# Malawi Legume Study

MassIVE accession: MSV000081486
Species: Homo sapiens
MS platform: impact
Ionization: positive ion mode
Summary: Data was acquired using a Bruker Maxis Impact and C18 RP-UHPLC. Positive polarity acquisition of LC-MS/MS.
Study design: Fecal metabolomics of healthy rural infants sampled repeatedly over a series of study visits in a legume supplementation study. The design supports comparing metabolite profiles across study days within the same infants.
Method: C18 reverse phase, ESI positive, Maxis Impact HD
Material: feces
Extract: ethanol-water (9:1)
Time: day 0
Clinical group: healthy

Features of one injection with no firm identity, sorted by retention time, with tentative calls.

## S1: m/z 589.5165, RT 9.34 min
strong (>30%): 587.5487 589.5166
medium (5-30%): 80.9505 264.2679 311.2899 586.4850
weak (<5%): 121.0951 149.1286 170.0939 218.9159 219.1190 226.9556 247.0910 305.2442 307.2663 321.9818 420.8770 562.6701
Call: Ion formula probably C36H70NaO4+. This ion alone may not settle the call.

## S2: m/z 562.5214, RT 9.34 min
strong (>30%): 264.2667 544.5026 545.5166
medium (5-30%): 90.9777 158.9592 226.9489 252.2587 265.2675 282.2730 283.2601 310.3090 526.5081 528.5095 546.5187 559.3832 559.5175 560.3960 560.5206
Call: Composition C36H68NO3+; not identified further. This scan alone may not settle the call.

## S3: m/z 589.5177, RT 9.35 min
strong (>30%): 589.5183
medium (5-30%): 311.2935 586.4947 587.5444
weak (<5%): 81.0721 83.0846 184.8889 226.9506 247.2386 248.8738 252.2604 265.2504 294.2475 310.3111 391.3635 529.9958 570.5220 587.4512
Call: Composition C36H70NaO4+; not identified further. This ion alone may not settle the call.

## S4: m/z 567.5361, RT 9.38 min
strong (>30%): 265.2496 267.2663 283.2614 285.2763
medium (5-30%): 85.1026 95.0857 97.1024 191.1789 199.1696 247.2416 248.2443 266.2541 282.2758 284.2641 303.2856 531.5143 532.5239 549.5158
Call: Composition C36H71O4+; not identified further. Likely class: Fatty Acyls.
Assigned peaks: m/z 531.5143 C36H67O2+ loss of 2 H2O | m/z 283.2614 C18H35O2+ | m/z 267.2663 C18H35O+ | m/z 247.2416 C18H31+ | m/z 199.1696 C12H23O2+ | m/z 191.1789 C14H23+ | m/z 97.1024 C7H13+ | m/z 95.0857 C7H11+

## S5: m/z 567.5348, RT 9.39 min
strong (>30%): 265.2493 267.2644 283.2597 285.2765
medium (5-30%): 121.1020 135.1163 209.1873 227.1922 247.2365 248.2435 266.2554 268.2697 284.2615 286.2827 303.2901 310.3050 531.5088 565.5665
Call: Composition C36H71O4+; not identified further. This scan alone may not settle the call. Some main peaks are unassigned, so the spectrum may be mixed.

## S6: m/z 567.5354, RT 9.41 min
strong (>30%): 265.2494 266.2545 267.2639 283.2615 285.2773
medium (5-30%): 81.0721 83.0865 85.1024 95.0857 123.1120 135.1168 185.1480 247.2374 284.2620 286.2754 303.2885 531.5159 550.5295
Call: Composition C36H71O4+; not identified further. This scan alone may not settle the call. Some main peaks are unassigned, so the spectrum may be mixed.

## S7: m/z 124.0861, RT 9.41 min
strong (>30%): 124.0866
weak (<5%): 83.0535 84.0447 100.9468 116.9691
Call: Ion formula probably C6H10N3+. This scan alone may not settle the call.

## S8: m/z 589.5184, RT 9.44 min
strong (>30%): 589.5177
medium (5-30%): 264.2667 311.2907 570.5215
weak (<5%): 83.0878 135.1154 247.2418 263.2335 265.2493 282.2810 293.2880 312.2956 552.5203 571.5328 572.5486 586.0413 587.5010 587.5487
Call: Ion formula probably C36H70NaO4+. This scan alone may not settle the call.

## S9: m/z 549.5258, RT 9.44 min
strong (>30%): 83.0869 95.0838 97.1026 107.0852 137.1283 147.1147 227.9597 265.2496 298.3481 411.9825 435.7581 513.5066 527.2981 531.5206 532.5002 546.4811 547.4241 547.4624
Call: Neutral losses: NH3 to 532.5002, 2 H2O to 513.5066. By mass alone: 107.0852 C8H11+, 83.0869 C6H11+.

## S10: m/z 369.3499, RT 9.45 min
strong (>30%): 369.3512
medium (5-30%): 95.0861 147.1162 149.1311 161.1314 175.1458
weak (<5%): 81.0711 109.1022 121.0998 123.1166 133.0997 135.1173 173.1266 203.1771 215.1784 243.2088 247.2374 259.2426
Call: Composition C27H45+; not identified further. This scan alone may not settle the call.
Assigned peaks: m/z 369.3512 C27H45+ precursor | m/z 259.2426 C19H31+ | m/z 215.1784 C16H23+ | m/z 161.1314 C12H17+ | m/z 147.1162 C11H15+ | m/z 135.1173 C10H15+ | m/z 123.1166 C9H15+ | m/z 109.1022 C8H13+ | m/z 95.0861 C7H11+ | m/z 81.0711 C6H9+

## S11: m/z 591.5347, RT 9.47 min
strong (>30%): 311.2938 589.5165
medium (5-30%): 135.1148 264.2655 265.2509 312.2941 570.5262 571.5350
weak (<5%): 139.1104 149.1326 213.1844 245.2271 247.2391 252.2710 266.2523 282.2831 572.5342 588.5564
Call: Composition C38H71O4+; not identified further.

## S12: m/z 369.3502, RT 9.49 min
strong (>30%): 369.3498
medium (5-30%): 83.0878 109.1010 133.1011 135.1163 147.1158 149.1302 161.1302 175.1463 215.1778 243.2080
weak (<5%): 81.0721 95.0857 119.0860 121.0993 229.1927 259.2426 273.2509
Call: Tentatively Cholesterol, CC(C)CCCC(C)C1CCC2C3CC=C4CC(O)CCC4(C)C3CCC12C (C27H46O, [M+H-H2O]+).

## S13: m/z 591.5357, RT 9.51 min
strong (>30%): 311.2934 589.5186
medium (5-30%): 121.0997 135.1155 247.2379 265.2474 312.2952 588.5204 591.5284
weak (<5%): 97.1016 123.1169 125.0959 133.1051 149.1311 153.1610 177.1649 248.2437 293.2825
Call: Composition C38H71O4+; not identified further. This scan alone may not settle the call.

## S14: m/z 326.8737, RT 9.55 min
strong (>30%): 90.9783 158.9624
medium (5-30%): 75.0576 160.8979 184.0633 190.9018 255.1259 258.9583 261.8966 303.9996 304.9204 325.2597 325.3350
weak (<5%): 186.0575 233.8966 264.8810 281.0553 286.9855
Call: Likely salt cluster ion: C2H6O6Cl2Na4K+.

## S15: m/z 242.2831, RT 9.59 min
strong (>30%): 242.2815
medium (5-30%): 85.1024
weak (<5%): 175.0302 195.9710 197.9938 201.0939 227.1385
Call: Ranked ion formulas (unconfirmed): C16H36N+ (31% of fragment height).
